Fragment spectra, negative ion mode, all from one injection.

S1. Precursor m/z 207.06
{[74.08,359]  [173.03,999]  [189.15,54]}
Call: Best ion formula, uncertain: C10H11N2OS-. Possibly formed in the source. Retention 2185 s. Energy setting: 35.

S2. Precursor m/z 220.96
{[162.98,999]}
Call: Best ion formula, uncertain: C8H5Cl2O3-. What was isolated is the M+2 isotope of that ion. Retention 2184 s. Energy setting: 35.

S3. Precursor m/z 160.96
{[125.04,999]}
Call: Best ion formula, uncertain: C6H3Cl2O-. Possibly formed in the source. Retention 2185 s. Energy setting: 35.

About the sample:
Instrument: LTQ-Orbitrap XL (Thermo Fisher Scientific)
Run details: blank or medium control
Study: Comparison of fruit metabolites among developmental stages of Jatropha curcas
